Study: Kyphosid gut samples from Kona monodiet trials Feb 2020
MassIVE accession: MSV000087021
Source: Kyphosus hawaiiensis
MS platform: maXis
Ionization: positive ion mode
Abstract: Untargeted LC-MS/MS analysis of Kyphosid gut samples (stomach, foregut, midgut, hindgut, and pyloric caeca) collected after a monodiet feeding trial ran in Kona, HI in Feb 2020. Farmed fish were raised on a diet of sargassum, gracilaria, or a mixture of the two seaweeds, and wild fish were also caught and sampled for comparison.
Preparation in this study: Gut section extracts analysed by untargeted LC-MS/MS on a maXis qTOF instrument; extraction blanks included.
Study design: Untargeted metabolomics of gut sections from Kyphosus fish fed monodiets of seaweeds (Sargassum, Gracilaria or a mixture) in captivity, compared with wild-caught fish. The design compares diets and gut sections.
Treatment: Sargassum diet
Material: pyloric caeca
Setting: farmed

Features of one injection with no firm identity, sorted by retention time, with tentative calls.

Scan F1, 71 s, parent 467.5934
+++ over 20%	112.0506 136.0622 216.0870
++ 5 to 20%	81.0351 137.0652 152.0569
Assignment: Small ions: 136.0622 C5H6N5+, 112.0506 C4H6N3O+. Possible markers: 136.0622 (protonated adenine). No confident formula. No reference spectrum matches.

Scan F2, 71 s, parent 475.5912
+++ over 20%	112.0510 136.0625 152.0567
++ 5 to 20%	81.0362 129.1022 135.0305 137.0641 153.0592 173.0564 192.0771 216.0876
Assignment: Small ions: 173.0564 C6H9N2O4+, 136.0625 C5H6N5+, 135.0305 C5H3N4O+, 129.1022 C6H13N2O+, 112.0510 C4H6N3O+. Possible markers: 136.0625 (protonated adenine). No confident formula. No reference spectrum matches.

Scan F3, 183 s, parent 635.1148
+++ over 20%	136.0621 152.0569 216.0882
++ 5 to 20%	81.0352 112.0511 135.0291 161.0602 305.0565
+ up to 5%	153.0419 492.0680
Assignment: Small ions: 136.0621 C5H6N5+, 112.0511 C4H6N3O+. Possible markers: 136.0621 (protonated adenine). No confident formula. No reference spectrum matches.

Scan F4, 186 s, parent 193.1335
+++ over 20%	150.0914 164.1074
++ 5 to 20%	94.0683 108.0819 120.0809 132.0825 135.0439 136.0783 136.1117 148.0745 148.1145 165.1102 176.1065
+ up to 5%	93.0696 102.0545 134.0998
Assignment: Tentative composition C11H17N2O+. This spectrum alone may not be enough to confirm it. Estimated probability 0.71.
Fragment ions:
93.0696 C7H9+
108.0819 C7H10N+ loss of C4H7NO
120.0809 C8H10N+ loss of C3H7NO
136.1117 C9H14N+ loss of C2H3NO
150.0914 C9H12NO+ loss of C2H5N
164.1074 C10H14NO+ loss of CH3N

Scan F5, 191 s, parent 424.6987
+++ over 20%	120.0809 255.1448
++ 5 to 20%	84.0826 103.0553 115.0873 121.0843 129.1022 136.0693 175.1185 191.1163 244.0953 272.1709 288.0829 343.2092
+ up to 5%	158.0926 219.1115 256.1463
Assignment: Small ions: 129.1022 C6H13N2O+, 120.0809 C8H10N+, 115.0873 C5H11N2O+. Possible markers: 120.0809 (phenylalanine immonium). No confident formula. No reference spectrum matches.

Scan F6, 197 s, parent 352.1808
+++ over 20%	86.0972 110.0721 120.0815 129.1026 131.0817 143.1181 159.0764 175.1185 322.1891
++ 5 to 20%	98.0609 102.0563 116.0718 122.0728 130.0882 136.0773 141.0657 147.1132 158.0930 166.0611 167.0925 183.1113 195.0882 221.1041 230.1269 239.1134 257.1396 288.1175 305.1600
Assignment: Small ions: 159.0764 C6H11N2O3+, 158.0930 C6H12N3O2+, 147.1132 C6H15N2O2+, 143.1181 C7H15N2O+, 141.0657 C6H9N2O2+, 131.0817 C5H11N2O2+, 129.1026 C6H13N2O+, 120.0815 C8H10N+, 98.0609 C5H8NO+, 86.0972 C5H12N+. Possible markers: 120.0815 (phenylalanine immonium), 86.0972 (leucine or isoleucine immonium). No confident formula. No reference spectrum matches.

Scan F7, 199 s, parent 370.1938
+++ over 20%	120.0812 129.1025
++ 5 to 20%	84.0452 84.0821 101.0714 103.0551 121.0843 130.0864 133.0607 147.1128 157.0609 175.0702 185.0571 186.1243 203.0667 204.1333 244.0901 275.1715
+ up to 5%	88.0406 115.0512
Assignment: Small ions: 157.0609 C6H9N2O3+, 147.1128 C6H15N2O2+, 130.0864 C6H12NO2+, 129.1025 C6H13N2O+, 120.0812 C8H10N+, 101.0714 C4H9N2O+. Possible markers: 120.0812 (phenylalanine immonium). No confident formula. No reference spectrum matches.

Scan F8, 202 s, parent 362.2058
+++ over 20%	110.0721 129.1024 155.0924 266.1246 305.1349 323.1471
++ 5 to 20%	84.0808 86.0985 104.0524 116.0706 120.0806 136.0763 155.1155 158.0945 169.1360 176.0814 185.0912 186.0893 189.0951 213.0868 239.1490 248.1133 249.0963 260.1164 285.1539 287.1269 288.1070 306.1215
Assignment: Small ions: 136.0763 C8H10NO+, 129.1024 C6H13N2O+, 120.0806 C8H10N+, 116.0706 C5H10NO2+, 84.0808 C5H10N+. Possible markers: 136.0763 (tyrosine immonium). No confident formula. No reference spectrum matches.

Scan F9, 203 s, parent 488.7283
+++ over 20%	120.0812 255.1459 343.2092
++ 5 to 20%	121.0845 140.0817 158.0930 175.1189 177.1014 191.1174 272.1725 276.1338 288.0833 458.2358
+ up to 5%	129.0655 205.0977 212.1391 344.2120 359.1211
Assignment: Small ions: 158.0930 C6H12N3O2+, 140.0817 C6H10N3O+, 120.0812 C8H10N+. Possible markers: 120.0812 (phenylalanine immonium). No confident formula. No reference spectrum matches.

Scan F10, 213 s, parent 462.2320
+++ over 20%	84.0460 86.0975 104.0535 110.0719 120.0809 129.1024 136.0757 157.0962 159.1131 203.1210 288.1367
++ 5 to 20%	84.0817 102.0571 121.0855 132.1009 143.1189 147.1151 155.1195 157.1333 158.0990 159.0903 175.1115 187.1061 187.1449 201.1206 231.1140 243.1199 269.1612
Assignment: Small ions: 159.1131 C7H15N2O2+, 143.1189 C7H15N2O+, 136.0757 C8H10NO+, 129.1024 C6H13N2O+, 120.0809 C8H10N+, 110.0719 C5H8N3+. Possible markers: 136.0757 (tyrosine immonium), 120.0809 (phenylalanine immonium), 110.0719 (histidine immonium). No confident formula. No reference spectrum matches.

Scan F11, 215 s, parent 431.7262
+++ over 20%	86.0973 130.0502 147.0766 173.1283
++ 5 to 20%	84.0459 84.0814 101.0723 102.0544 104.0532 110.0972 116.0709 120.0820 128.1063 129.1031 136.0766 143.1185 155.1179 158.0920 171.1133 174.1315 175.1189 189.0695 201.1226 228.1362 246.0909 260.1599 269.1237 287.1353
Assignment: Small ions: 171.1133 C8H15N2O2+, 155.1179 C8H15N2O+, 147.0766 C5H11N2O3+, 143.1185 C7H15N2O+, 136.0766 C8H10NO+, 130.0502 C5H8NO3+, 129.1031 C6H13N2O+, 116.0709 C5H10NO2+, 110.0972 C7H12N+, 84.0814 C5H10N+. No confident formula. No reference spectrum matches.

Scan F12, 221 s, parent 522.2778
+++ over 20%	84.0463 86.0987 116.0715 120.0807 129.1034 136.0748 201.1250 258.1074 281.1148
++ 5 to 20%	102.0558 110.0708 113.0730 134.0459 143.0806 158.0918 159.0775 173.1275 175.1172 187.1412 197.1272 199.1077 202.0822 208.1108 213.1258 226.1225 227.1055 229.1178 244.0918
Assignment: Small ions: 120.0807 C8H10N+, 116.0715 C5H10NO2+, 102.0558 C4H8NO2+. Possible markers: 120.0807 (phenylalanine immonium). No confident formula. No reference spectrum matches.

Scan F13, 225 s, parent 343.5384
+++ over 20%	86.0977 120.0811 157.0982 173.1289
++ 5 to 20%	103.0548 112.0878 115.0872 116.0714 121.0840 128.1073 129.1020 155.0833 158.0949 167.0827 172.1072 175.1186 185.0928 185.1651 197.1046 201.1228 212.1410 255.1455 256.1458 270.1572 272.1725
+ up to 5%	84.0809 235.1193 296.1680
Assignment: Small ions: 128.1073 C7H14NO+, 120.0811 C8H10N+, 116.0714 C5H10NO2+, 115.0872 C5H11N2O+, 103.0548 C8H7+. Possible markers: 120.0811 (phenylalanine immonium). No confident formula. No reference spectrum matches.

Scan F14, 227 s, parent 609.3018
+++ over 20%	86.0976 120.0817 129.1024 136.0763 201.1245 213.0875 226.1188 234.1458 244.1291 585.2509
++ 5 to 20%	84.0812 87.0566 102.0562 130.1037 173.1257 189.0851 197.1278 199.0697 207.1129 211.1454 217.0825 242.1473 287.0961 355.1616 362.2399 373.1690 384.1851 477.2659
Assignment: Small ions: 136.0763 C8H10NO+, 129.1024 C6H13N2O+, 84.0812 C5H10N+. Possible markers: 136.0763 (tyrosine immonium), 84.0812 (lysine or pipecolate immonium). No confident formula. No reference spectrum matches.

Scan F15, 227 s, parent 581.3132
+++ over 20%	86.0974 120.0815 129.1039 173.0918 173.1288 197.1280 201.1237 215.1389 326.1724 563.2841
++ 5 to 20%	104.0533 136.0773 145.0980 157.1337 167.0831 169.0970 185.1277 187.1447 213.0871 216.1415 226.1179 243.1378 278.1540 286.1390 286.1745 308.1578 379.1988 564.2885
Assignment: Small ions: 173.1288 C8H17N2O2+, 157.1337 C8H17N2O+, 145.0980 C6H13N2O2+, 120.0815 C8H10N+. Possible markers: 120.0815 (phenylalanine immonium). No confident formula. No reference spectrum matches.

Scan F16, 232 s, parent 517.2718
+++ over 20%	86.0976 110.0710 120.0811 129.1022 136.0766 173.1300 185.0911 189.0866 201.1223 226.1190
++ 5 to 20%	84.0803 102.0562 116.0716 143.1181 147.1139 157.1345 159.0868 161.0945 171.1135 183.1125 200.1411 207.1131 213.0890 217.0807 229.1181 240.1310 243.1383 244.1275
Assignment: Small ions: 171.1135 C8H15N2O2+, 157.1345 C8H17N2O+, 143.1181 C7H15N2O+, 136.0766 C8H10NO+, 129.1022 C6H13N2O+, 120.0811 C8H10N+. Possible markers: 136.0766 (tyrosine immonium), 120.0811 (phenylalanine immonium). No confident formula. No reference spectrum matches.

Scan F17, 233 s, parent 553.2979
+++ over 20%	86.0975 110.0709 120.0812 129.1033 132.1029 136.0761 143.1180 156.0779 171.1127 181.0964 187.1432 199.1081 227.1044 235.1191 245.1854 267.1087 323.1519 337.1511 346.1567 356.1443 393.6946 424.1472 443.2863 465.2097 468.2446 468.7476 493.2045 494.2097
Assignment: Small ions: 143.1180 C7H15N2O+, 136.0761 C8H10NO+, 120.0812 C8H10N+. Possible markers: 136.0761 (tyrosine immonium), 120.0812 (phenylalanine immonium). No confident formula. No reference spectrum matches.

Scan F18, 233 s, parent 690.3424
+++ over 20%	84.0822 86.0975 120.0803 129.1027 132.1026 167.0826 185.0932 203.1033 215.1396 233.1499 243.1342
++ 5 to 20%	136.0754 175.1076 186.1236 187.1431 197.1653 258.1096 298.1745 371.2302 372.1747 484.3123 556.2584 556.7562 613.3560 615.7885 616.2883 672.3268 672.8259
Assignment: Small ions: 132.1026 C6H14NO2+, 129.1027 C6H13N2O+. No confident formula. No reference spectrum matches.

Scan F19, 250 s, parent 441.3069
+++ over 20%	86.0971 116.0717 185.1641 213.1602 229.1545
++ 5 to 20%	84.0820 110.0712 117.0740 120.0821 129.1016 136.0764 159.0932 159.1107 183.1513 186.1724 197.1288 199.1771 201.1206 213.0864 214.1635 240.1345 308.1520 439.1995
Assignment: Likely formula C22H40N4O5 ([M+H]+, ion C22H41N4O5+). Estimated probability 0.96.
Fragment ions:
84.0820 C5H10N+
86.0971 C5H12N+
110.0712 C5H8N3+
116.0717 C5H10NO2+
136.0764 C8H10NO+
197.1288 C10H17N2O2+
213.1602 C11H21N2O2+
229.1545 C11H21N2O3+
240.1345 C11H18N3O3+
